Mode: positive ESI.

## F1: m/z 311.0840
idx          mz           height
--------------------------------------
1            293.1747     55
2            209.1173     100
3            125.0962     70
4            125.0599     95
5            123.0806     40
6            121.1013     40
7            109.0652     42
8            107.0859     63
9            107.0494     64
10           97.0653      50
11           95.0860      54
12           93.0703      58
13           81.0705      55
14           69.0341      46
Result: [M+H]+ of C12H14N4O4S; a weak lead is Sulfadimethoxine, COc1cc(NS(=O)(=O)c2ccc(N)cc2)nc(OC)n1 or something close to it. This scan alone may not settle the call. RT 3.6 min.
Fragment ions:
209.1173: C10H15N3O2+•
125.0962: C8H13O+
125.0599: C7H9O2+
109.0652: C7H9O+
107.0859: C8H11+
107.0494: C7H7O+
97.0653: C6H9O+
95.0860: C7H11+
93.0703: C7H9+
81.0705: C6H9+
69.0341: C4H5O+
Candidates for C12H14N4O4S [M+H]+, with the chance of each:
Sulfadimethoxine, COc1cc(NS(=O)(=O)c2ccc(N)cc2)nc(OC)n1 (0.27)
Sulfadoxine, COc1ncnc(NS(=O)(=O)c2ccc(N)cc2)c1OC (0.06)
sulphamoprine, COc1cc(OC)nc(NS(=O)(=O)c2ccc(N)cc2)n1 (0.04)
none of these (0.63)

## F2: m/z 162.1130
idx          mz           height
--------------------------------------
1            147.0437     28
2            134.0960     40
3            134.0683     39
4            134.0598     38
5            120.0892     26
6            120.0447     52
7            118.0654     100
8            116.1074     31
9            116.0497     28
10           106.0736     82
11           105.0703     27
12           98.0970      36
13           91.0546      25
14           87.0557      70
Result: Composition C7H16NO3+; not identified further. Much of the strong signal is not assigned to this ion. RT 3.6 min.

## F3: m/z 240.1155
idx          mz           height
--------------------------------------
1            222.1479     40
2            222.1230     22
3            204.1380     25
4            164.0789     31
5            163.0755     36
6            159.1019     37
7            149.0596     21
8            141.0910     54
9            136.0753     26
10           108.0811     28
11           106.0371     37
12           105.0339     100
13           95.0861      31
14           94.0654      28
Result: Neutral losses: HCl to 204.1380. By mass alone: 108.0811 C7H10N+, 95.0861 C7H11+, 94.0654 C6H8N+. No confident formula. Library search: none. RT 3.6 min.

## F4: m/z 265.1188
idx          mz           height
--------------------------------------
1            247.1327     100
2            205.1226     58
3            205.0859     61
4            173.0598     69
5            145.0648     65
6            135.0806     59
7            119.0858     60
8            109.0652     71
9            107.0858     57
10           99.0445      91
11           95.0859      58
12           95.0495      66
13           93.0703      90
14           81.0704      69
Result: Composition C13H17N2O4+; not identified further. Likely class: Carboxylic acids and derivatives. This scan alone may not settle the call. RT 3.6 min.
Fragment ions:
205.0859: C12H13O3+ loss of CH4N2O
173.0598: C11H9O2+ loss of C2H8N2O2
145.0648: C10H9O+
135.0806: C9H11O+
119.0858: C9H11+
109.0652: C7H9O+
107.0858: C8H11+
99.0445: C5H7O2+
95.0859: C7H11+
95.0495: C6H7O+
93.0703: C7H9+
81.0704: C6H9+

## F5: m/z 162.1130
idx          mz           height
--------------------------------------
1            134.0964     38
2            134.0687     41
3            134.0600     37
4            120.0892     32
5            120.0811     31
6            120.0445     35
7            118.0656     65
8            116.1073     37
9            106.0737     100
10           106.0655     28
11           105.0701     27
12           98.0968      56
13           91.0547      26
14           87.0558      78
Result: Composition C7H16NO3+; not identified further. RT 3.6 min.

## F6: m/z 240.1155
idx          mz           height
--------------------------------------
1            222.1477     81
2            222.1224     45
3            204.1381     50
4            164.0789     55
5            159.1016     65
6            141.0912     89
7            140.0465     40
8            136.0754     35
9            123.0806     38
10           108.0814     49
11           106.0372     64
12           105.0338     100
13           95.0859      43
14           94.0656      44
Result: Neutral losses: HCl to 204.1381. By mass alone: 108.0814 C7H10N+, 95.0859 C7H11+, 94.0656 C6H8N+. No confident formula. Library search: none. RT 3.6 min.

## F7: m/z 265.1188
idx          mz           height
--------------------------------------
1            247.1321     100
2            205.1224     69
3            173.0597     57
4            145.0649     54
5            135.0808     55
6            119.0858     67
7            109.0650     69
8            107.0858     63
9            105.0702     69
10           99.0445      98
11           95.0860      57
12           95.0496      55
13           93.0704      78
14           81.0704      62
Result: Composition C13H17N2O4+; not identified further. Likely class: Carboxylic acids and derivatives. This scan alone may not settle the call. RT 3.6 min.
Fragment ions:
173.0597: C11H9O2+ loss of C2H8N2O2
145.0649: C10H9O+
135.0808: C9H11O+
119.0858: C9H11+
109.0650: C7H9O+
107.0858: C8H11+
105.0702: C8H9+
99.0445: C5H7O2+
95.0860: C7H11+
95.0496: C6H7O+
93.0704: C7H9+
81.0704: C6H9+

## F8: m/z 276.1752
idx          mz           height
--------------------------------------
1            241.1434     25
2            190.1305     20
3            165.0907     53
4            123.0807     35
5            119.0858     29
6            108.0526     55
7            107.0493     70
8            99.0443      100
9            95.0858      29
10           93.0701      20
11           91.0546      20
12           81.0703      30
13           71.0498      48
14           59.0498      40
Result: Tentative composition C20H22N+. The call may need more than this one scan. Much of the strong signal is not assigned to this ion. RT 3.6 min.

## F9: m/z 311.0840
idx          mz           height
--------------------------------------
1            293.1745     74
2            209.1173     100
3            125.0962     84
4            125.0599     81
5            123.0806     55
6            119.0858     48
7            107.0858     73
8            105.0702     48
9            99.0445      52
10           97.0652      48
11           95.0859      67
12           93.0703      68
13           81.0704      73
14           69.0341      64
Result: Likely Sulfadimethoxine, COc1cc(NS(=O)(=O)c2ccc(N)cc2)nc(OC)n1 or a close isomer (C12H14N4O4S, [M+H]+). This scan alone may not settle the call. RT 3.6 min.
Fragment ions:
209.1173: C10H15N3O2+•
125.0962: C8H13O+
125.0599: C7H9O2+
119.0858: C9H11+
107.0858: C8H11+
105.0702: C8H9+
99.0445: C5H7O2+
97.0652: C6H9O+
95.0859: C7H11+
93.0703: C7H9+
81.0704: C6H9+
69.0341: C4H5O+
Candidates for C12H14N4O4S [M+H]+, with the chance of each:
Sulfadimethoxine, COc1cc(NS(=O)(=O)c2ccc(N)cc2)nc(OC)n1 (0.31)
Sulfadoxine, COc1ncnc(NS(=O)(=O)c2ccc(N)cc2)c1OC (0.06)
sulphamoprine, COc1cc(OC)nc(NS(=O)(=O)c2ccc(N)cc2)n1 (0.05)
none of these (0.58)

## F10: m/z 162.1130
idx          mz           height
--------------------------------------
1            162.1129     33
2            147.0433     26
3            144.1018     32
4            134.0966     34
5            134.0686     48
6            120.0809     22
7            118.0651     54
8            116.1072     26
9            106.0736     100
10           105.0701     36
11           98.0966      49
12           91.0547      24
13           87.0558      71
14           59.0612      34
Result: Composition C7H16NO3+; not identified further. RT 3.6 min.

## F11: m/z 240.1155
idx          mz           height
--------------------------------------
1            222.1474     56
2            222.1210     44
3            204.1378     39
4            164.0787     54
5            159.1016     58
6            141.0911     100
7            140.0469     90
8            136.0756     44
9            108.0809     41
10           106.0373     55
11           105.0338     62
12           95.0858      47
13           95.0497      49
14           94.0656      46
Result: Neutral losses: HCl to 204.1378. By mass alone: 108.0809 C7H10N+, 95.0858 C7H11+, 95.0497 C6H7O+, 94.0656 C6H8N+. No confident formula. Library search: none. RT 3.6 min.

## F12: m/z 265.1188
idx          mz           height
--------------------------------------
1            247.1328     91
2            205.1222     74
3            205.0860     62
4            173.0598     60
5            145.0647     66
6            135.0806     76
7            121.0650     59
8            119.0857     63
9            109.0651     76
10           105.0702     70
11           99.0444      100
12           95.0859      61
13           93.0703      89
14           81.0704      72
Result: Likely Phenylacetylglutamine, NC(=O)CCC(NC(=O)Cc1ccccc1)C(=O)O (C13H16N2O4, [M+H]+). Likely class: Carboxylic acids and derivatives. This scan alone may not settle the call. RT 3.6 min.
Fragment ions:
205.0860: C12H13O3+ loss of CH4N2O
173.0598: C11H9O2+ loss of C2H8N2O2
145.0647: C10H9O+
135.0806: C9H11O+
121.0650: C8H9O+ (piece *C(=O)Cc1ccccc1)
119.0857: C9H11+
109.0651: C7H9O+
105.0702: C8H9+
99.0444: C5H7O2+
95.0859: C7H11+
93.0703: C7H9+ (piece *Cc1ccccc1)
81.0704: C6H9+
Candidates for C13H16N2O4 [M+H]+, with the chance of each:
Phenylacetylglutamine, NC(=O)CCC(NC(=O)Cc1ccccc1)C(=O)O (0.75)
none of these (0.25)

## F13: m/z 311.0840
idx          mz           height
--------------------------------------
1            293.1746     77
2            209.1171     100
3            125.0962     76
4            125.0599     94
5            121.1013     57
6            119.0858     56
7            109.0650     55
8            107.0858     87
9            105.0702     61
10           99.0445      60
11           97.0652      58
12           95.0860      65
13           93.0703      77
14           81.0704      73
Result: Likely Sulfadimethoxine, COc1cc(NS(=O)(=O)c2ccc(N)cc2)nc(OC)n1 or a close isomer (C12H14N4O4S, [M+H]+). This scan alone may not settle the call. RT 3.6 min.
Fragment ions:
209.1171: C10H15N3O2+•
125.0962: C8H13O+
125.0599: C7H9O2+
119.0858: C9H11+
109.0650: C7H9O+
107.0858: C8H11+
105.0702: C8H9+
99.0445: C5H7O2+
97.0652: C6H9O+
95.0860: C7H11+
93.0703: C7H9+
81.0704: C6H9+
Candidates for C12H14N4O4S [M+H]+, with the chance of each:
Sulfadimethoxine, COc1cc(NS(=O)(=O)c2ccc(N)cc2)nc(OC)n1 (0.31)
Sulfadoxine, COc1ncnc(NS(=O)(=O)c2ccc(N)cc2)c1OC (0.06)
sulphamoprine, COc1cc(OC)nc(NS(=O)(=O)c2ccc(N)cc2)n1 (0.05)
none of these (0.58)

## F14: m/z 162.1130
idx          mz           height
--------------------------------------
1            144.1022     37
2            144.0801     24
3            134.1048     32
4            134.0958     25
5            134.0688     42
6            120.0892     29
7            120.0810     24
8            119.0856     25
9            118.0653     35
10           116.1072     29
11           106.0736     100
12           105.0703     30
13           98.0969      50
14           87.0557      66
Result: Composition C7H16NO3+; not identified further. RT 3.6 min.

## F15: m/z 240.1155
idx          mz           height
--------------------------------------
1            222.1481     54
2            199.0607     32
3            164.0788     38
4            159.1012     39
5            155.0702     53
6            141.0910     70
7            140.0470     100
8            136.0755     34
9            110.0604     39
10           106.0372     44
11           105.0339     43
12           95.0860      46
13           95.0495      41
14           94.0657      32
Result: By mass alone: 95.0860 C7H11+, 94.0657 C6H8N+. No confident formula. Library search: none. RT 3.6 min.

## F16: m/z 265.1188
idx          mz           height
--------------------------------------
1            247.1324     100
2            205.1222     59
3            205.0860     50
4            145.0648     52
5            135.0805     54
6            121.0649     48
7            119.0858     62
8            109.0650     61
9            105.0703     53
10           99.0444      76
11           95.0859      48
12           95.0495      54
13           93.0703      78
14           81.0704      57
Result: Composition C13H17N2O4+; not identified further. Likely class: Carboxylic acids and derivatives. This scan alone may not settle the call. RT 3.6 min.
Fragment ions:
205.0860: C12H13O3+ loss of CH4N2O
145.0648: C10H9O+
135.0805: C9H11O+
121.0649: C8H9O+
119.0858: C9H11+
109.0650: C7H9O+
105.0703: C8H9+
99.0444: C5H7O2+
95.0859: C7H11+
95.0495: C6H7O+
93.0703: C7H9+
81.0704: C6H9+

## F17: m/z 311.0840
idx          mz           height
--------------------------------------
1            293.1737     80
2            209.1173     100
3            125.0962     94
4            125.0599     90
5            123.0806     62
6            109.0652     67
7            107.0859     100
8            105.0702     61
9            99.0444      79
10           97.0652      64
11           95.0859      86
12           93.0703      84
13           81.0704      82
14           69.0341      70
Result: Likely Sulfadimethoxine, COc1cc(NS(=O)(=O)c2ccc(N)cc2)nc(OC)n1 or a close isomer (C12H14N4O4S, [M+H]+). This scan alone may not settle the call. RT 3.7 min.
Fragment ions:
209.1173: C10H15N3O2+•
125.0962: C8H13O+
125.0599: C7H9O2+
109.0652: C7H9O+
107.0859: C8H11+
105.0702: C8H9+
99.0444: C5H7O2+
97.0652: C6H9O+
95.0859: C7H11+
93.0703: C7H9+
81.0704: C6H9+
69.0341: C4H5O+
Candidates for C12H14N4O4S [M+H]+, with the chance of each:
Sulfadimethoxine, COc1cc(NS(=O)(=O)c2ccc(N)cc2)nc(OC)n1 (0.35)
Sulfadoxine, COc1ncnc(NS(=O)(=O)c2ccc(N)cc2)c1OC (0.07)
sulphamoprine, COc1cc(OC)nc(NS(=O)(=O)c2ccc(N)cc2)n1 (0.05)
none of these (0.53)

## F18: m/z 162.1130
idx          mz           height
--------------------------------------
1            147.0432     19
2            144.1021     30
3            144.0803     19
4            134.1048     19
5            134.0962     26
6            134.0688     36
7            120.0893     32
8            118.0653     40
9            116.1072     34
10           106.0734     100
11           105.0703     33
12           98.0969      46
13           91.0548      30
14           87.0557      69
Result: Composition C7H16NO3+; not identified further. RT 3.7 min.

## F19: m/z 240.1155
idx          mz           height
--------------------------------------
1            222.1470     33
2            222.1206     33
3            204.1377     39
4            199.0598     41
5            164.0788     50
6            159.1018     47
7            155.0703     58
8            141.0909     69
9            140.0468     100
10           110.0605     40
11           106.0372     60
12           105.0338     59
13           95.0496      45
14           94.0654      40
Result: Neutral losses: HCl to 204.1377. By mass alone: 94.0654 C6H8N+. No confident formula. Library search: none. RT 3.7 min.

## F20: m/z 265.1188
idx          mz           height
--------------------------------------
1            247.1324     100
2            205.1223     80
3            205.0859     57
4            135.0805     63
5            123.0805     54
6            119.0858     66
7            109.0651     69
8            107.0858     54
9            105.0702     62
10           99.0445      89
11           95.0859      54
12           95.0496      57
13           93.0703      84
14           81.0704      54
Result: Composition C13H17N2O4+; not identified further. Likely class: Carboxylic acids and derivatives. This scan alone may not settle the call. RT 3.7 min.
Fragment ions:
205.0859: C12H13O3+ loss of CH4N2O
135.0805: C9H11O+
119.0858: C9H11+
109.0651: C7H9O+
107.0858: C8H11+
105.0702: C8H9+
99.0445: C5H7O2+
95.0859: C7H11+
95.0496: C6H7O+
93.0703: C7H9+
81.0704: C6H9+

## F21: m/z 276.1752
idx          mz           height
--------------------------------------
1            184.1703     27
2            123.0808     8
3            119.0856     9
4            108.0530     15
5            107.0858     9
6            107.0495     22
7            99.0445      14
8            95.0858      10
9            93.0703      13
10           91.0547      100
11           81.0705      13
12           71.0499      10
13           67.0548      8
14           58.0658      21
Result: By mass alone: 119.0856 C9H11+, 95.0858 C7H11+, 93.0703 C7H9+, 91.0547 C7H7+, 81.0705 C6H9+, 71.0499 C4H7O+, 67.0548 C5H7+, 58.0658 C3H8N+. Commonly read as 91.0547 (benzyl or tropylium), though other structures fit. Candidate ion formulas, none certain: C20H22N+ (score 0.45, explains 53%). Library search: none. RT 3.7 min.

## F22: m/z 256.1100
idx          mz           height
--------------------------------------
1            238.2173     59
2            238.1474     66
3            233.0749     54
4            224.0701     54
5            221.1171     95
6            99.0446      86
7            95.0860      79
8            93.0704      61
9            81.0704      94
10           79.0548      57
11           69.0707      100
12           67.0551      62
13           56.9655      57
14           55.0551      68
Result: Tentative composition C13H19ClNO2+. The call may need more than this one scan. RT 3.7 min.
Fragment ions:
99.0446: C5H7O2+
95.0860: C7H11+
93.0704: C7H9+
81.0704: C6H9+
79.0548: C6H7+
69.0707: C5H9+
67.0551: C5H7+
55.0551: C4H7+
Candidates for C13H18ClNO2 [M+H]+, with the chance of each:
Radafaxine, CC1NC(C)(C)COC1(O)c1cccc(Cl)c1 (0.23)
hydroxybupropion, CC(NC(C)(C)CO)C(=O)c1cccc(Cl)c1 (0.04)
2-(4-chlorophenyl)-3,5,5-trimethylmorpholin-2-ol, CC1NC(C)(C)COC1(O)c1ccc(Cl)cc1 (0.04)
none of these (0.69)

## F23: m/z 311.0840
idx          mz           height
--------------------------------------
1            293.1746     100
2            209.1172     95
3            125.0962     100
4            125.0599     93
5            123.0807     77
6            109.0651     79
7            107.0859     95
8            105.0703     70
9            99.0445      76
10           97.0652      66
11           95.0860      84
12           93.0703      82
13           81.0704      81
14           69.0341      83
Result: Likely Sulfadimethoxine, COc1cc(NS(=O)(=O)c2ccc(N)cc2)nc(OC)n1 or a close isomer (C12H14N4O4S, [M+H]+). This scan alone may not settle the call. RT 3.7 min.
Fragment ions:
209.1172: C10H15N3O2+•
125.0962: C8H13O+
125.0599: C7H9O2+
109.0651: C7H9O+
107.0859: C8H11+
105.0703: C8H9+
99.0445: C5H7O2+
97.0652: C6H9O+
95.0860: C7H11+
93.0703: C7H9+
81.0704: C6H9+
69.0341: C4H5O+
Candidates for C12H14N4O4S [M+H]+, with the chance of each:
Sulfadimethoxine, COc1cc(NS(=O)(=O)c2ccc(N)cc2)nc(OC)n1 (0.35)
Sulfadoxine, COc1ncnc(NS(=O)(=O)c2ccc(N)cc2)c1OC (0.07)
sulphamoprine, COc1cc(OC)nc(NS(=O)(=O)c2ccc(N)cc2)n1 (0.05)
none of these (0.53)

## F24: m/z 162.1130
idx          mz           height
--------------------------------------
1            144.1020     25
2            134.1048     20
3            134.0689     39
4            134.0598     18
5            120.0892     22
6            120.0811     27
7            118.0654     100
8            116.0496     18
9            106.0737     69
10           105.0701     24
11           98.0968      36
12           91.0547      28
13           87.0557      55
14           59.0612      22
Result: Composition C7H16NO3+; not identified further. This scan alone may not settle the call. RT 3.7 min.

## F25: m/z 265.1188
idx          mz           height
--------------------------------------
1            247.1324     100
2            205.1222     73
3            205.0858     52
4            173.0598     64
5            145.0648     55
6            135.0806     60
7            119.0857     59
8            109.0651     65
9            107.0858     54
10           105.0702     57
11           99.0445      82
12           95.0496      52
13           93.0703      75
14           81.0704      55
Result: Composition C13H17N2O4+; not identified further. Likely class: Carboxylic acids and derivatives. This scan alone may not settle the call. RT 3.7 min.
Fragment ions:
205.0858: C12H13O3+ loss of CH4N2O
173.0598: C11H9O2+ loss of C2H8N2O2
145.0648: C10H9O+
135.0806: C9H11O+
119.0857: C9H11+
109.0651: C7H9O+
107.0858: C8H11+
105.0702: C8H9+
99.0445: C5H7O2+
95.0496: C6H7O+
93.0703: C7H9+
81.0704: C6H9+

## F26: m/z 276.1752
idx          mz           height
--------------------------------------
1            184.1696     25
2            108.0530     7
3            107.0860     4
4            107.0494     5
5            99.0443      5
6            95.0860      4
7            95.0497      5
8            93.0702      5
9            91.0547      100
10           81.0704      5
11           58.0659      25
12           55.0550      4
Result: Candidate ion formulas, none certain: C20H22N+ (score 0.78, explains 56%). If right, neutral C20H21N, [M+H]+. Assuming C20H22N+: assigned ions: 107.0860 C8H11+, 95.0860 C7H11+, 93.0702 C7H9+, 91.0547 C7H7+, 81.0704 C6H9+, 58.0659 C3H8N+, 55.0550 C4H7+. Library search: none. RT 3.7 min.

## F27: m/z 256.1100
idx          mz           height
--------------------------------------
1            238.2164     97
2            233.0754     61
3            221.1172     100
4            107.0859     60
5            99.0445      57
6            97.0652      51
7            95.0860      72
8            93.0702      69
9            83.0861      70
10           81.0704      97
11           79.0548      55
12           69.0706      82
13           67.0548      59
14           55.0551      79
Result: By mass alone: 107.0859 C8H11+, 95.0860 C7H11+, 93.0702 C7H9+, 83.0861 C6H11+, 81.0704 C6H9+, 79.0548 C6H7+, 69.0706 C5H9+, 67.0548 C5H7+, 55.0551 C4H7+. No confident formula. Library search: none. RT 3.7 min.

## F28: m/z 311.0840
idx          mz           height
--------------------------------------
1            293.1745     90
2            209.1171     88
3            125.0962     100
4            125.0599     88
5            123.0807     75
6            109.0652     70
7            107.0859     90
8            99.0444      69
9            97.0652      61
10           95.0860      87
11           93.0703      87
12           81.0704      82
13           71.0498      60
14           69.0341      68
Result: Likely Sulfadimethoxine, COc1cc(NS(=O)(=O)c2ccc(N)cc2)nc(OC)n1 or a close isomer (C12H14N4O4S, [M+H]+). This scan alone may not settle the call. RT 3.7 min.
Fragment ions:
209.1171: C10H15N3O2+•
125.0962: C8H13O+
125.0599: C7H9O2+
109.0652: C7H9O+
107.0859: C8H11+
99.0444: C5H7O2+
97.0652: C6H9O+
95.0860: C7H11+
93.0703: C7H9+
81.0704: C6H9+
71.0498: C4H7O+
69.0341: C4H5O+
Candidates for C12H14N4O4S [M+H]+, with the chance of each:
Sulfadimethoxine, COc1cc(NS(=O)(=O)c2ccc(N)cc2)nc(OC)n1 (0.35)
Sulfadoxine, COc1ncnc(NS(=O)(=O)c2ccc(N)cc2)c1OC (0.07)
sulphamoprine, COc1cc(OC)nc(NS(=O)(=O)c2ccc(N)cc2)n1 (0.05)
none of these (0.53)

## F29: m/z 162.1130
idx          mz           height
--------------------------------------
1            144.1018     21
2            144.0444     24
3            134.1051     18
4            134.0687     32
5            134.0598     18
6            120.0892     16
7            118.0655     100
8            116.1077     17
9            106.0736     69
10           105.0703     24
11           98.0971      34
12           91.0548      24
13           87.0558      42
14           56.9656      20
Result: Composition C7H16NO3+; not identified further. RT 3.7 min.

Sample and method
Source given for the study: chemicals
MS platform: Q Exactive Plus
Setting: Bench surface
Dose: 0.1 uM
Material: carnitine
Time: 10080 min
Project: Swabbing Project Massive Documents data
Repository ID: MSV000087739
